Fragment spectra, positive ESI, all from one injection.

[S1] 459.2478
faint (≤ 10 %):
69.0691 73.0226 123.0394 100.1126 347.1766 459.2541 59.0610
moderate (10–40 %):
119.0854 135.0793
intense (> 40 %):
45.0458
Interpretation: By mass alone: 100.1126 C6H14N+, 69.0691 C5H9+. Formula candidates: C25H35N2O6+ (score 0.19, explains 90%).

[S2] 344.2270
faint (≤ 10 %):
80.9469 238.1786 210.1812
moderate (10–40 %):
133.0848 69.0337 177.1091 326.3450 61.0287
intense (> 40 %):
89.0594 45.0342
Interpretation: Likely heptaethylene glycol, OCCOCCOCCOCCOCCOCCOCCO (C14H30O8, [M+NH4]+). (p = 0.87).
Peak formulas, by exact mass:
- 45.0342 C2H5O+
- 61.0287 C2H5O2+
- 69.0337 C4H5O+
- 89.0594 C4H9O2+ (piece *CCOCCO)
- 133.0848 C6H13O3+ (piece *CCOCCOCCO)
Structure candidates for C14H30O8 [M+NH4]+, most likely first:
- heptaethylene glycol, OCCOCCOCCOCCOCCOCCOCCO, p=87%
- none of these, p=13%

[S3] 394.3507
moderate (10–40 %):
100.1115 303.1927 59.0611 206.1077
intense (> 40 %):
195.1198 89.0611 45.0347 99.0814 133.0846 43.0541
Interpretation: By mass alone: 100.1115 C6H14N+, 89.0611 C4H9O2+, 59.0611 C2H7N2+, 45.0347 C2H5O+, 43.0541 C3H7+. Possible markers: 89.0611 (polyethylene glycol unit).

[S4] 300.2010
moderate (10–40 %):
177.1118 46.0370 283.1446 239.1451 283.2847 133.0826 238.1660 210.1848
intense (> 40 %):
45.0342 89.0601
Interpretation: Likely Hexaethylene glycol, OCCOCCOCCOCCOCCOCCO (C12H26O7, [M+NH4]+). (p = 0.86).
Peak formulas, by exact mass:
- 45.0342 C2H5O+
- 89.0601 C4H9O2+ (piece *CCOCCO)
- 238.1660 C10H24NO5+ (loss of C2H6O2)
Structure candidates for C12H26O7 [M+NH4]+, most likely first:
- Hexaethylene glycol, OCCOCCOCCOCCOCCOCCO, p=86%
- none of these, p=14%

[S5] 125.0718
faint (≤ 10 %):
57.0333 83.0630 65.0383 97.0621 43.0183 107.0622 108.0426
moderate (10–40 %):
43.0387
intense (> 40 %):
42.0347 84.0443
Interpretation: Best ion formula, uncertain: C6H9N2O+. A better scan would help confirm this. (p = 0.89).
Peak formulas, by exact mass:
- 42.0347 C2H4N+ (loss of C4H5NO)
- 43.0183 C2H3O+ (loss of C4H6N2)
- 57.0333 C3H5O+ (loss of C3H4N2)
- 65.0383 C5H5+ (loss of CH4N2O)
- 84.0443 C4H6NO+ (loss of C2H3N)

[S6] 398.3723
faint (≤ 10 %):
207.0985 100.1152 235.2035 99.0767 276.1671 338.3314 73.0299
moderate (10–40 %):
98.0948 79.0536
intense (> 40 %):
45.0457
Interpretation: By mass alone: 98.0948 C6H12N+. Formula candidates: C23H48N3O2+ (score 0.42, explains 65%).

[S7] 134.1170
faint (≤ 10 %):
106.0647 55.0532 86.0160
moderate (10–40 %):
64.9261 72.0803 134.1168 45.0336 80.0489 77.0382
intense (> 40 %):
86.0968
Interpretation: Likely formula C6H15NO2 ([M+H]+, ion C6H16NO2+). (p = 0.88).
Peak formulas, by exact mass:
- 45.0336 C2H5O+ (loss of C4H11NO)
- 55.0532 C4H7+ (loss of C2H9NO2)
- 72.0803 C4H10N+ (loss of C2H6O2)
- 86.0968 C5H12N+ (loss of CH4O2)
- 134.1168 precursor

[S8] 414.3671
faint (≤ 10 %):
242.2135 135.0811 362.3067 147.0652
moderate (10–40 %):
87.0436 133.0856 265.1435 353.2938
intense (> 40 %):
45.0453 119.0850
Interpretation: Formula candidates: C23H48N3O3+ (score 0.59, explains 74%). The first would be C23H47N3O3 as [M+H]+. Assuming C23H48N3O3+: fragment formulas: 242.2135 C14H28NO2+, 135.0811 C9H11O+, 119.0850 C9H11+, 87.0436 C4H7O2+.

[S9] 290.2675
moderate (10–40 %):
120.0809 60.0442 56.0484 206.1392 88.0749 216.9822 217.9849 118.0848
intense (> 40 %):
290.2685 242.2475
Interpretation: Best ion formula, uncertain: C16H36NO3+. (p = 0.85).
Peak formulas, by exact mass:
- 56.0484 C3H6N+
- 60.0442 C2H6NO+
- 88.0749 C4H10NO+
- 118.0848 C5H12NO2+
- 242.2475 C15H32NO+ (loss of CH4O2)
- 290.2685 precursor

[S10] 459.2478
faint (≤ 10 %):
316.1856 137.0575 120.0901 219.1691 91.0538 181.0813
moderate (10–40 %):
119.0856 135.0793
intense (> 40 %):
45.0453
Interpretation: By mass alone: 119.0856 C9H11+. Formula candidates: C25H35N2O6+ (score 0.40, explains 93%).

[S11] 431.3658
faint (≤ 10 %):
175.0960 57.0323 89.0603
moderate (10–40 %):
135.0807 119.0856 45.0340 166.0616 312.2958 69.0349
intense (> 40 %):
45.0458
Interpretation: By mass alone: 119.0856 C9H11+, 89.0603 C4H9O2+, 69.0349 C4H5O+, 57.0323 C3H5O+, 45.0340 C2H5O+. Formula candidates: C27H47N2O2+ (score 0.12, explains 65%).

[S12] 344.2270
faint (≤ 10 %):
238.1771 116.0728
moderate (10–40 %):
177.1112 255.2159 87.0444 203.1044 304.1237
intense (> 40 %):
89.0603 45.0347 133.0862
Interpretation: Likely heptaethylene glycol, OCCOCCOCCOCCOCCOCCOCCO (C14H30O8, [M+NH4]+). (p = 0.86).
Peak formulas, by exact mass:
- 45.0347 C2H5O+
- 87.0444 C4H7O2+
- 89.0603 C4H9O2+ (piece *CCOCCO)
- 133.0862 C6H13O3+ (piece *CCOCCOCCO)
- 177.1112 C8H17O4+ (piece *CCOCCOCCOCCO)
Structure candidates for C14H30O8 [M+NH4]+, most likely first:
- heptaethylene glycol, OCCOCCOCCOCCOCCOCCOCCO, p=86%
- none of these, p=14%

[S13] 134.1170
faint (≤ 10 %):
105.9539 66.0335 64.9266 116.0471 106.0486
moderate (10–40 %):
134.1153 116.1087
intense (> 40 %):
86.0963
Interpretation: Likely formula C6H15NO2 ([M+H]+, ion C6H16NO2+). (p = 0.88).
Peak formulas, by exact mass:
- 86.0963 C5H12N+ (loss of CH4O2)

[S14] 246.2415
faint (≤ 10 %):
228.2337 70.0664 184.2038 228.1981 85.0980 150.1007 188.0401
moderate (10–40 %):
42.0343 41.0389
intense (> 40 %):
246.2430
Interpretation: Best ion formula, uncertain: C14H32NO2+. (p = 0.61).
Peak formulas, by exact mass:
- 41.0389 C3H5+
- 228.2337 C14H30NO+ (loss of H2O)
- 246.2430 precursor

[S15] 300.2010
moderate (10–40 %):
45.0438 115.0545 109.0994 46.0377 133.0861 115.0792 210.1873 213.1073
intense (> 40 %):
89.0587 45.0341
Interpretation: [M+NH4]+ of C12H26O7; best candidate, uncertain: Hexaethylene glycol, OCCOCCOCCOCCOCCOCCO. This ion alone may not settle the call. (p = 0.55).
Peak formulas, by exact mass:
- 45.0341 C2H5O+
- 89.0587 C4H9O2+
- 115.0545 C9H7+
- 133.0861 C6H13O3+

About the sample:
Source: Homo sapiens
Acquired on: 6545 Q-TOF LC/MS
Study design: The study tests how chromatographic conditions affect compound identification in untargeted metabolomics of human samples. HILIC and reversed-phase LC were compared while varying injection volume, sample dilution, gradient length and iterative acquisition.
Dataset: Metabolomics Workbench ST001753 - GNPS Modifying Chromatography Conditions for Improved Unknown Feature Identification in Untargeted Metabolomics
Tags: GNPS
